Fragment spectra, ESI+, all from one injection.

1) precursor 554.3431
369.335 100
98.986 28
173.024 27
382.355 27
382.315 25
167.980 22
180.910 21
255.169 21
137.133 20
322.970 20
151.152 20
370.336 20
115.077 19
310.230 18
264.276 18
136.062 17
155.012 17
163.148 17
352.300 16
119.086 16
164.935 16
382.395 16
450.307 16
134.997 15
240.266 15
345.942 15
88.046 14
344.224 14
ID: Best ion formula, uncertain: C26H53NO9P+. This scan alone may not settle the call. Eluted at 7.9 min.

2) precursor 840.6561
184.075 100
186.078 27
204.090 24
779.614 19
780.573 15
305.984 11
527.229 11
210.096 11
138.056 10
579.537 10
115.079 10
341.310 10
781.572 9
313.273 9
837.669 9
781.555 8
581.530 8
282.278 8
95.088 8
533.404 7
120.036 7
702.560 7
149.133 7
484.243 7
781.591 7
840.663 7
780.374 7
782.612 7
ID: By mass alone: 149.133 C11H17+, 138.056 C7H8NO2+. Eluted at 8.8 min.

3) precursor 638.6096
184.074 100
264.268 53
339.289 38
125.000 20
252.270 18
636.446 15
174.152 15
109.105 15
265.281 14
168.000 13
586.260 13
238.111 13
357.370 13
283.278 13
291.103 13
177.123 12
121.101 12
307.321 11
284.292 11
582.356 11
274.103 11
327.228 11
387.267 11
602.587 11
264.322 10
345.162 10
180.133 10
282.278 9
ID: Losses from the precursor: 2 H2O to 602.587. Ranked ion formulas (unconfirmed): C40H80NO4+ (score 0.71, explains 52%). Assuming C40H80NO4+: fragments: 602.587 C40H76NO2+, 357.370 C23H49O2+, 339.289 C21H39O3+, 284.292 C18H38NO+, 282.278 C18H36NO+, 264.268 C18H34N+, 252.270 C17H34N+, 121.101 C9H13+. Eluted at 8.9 min.

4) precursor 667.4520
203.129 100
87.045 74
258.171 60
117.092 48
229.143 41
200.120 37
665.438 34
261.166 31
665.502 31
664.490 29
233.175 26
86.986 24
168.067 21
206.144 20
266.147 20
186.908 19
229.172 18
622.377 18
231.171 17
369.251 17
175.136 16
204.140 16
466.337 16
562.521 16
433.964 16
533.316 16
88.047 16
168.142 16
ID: By mass alone: 117.092 C6H13O2+, 87.045 C4H7O2+. Eluted at 9.6 min.

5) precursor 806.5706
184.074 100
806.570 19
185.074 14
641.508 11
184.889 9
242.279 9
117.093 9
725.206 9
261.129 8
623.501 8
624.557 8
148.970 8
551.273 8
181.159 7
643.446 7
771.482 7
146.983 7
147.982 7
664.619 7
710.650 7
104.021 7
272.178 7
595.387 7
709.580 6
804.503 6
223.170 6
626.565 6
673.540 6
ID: Likely formula C46H80NO8P ([M+H]+, ion C46H81NO8P+). Likely class: Glycerophospholipids. Eluted at 11.0 min.
Assigned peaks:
  181.159 C12H21O+
  223.170 C14H23O2+
  261.129 C19H17O+
  551.273 C29H44O8P+
  624.557 C38H74NO5+
  643.446 C39H64O5P+
  709.580 C46H77O5+
  806.570 precursor

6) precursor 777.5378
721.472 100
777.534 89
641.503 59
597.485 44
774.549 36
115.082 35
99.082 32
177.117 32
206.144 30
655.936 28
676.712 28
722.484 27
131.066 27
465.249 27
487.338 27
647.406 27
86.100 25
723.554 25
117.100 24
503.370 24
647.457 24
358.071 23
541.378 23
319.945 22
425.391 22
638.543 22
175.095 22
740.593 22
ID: Losses from the precursor: C4H8 to 721.472. By mass alone: 99.082 C6H11O+. Eluted at 11.1 min.

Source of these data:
Study organism: Homo sapiens
Acquired on: maXis
Preparation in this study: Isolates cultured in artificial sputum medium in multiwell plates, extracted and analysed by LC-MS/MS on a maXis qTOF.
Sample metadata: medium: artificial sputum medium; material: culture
Project: CF Strains ASM Media
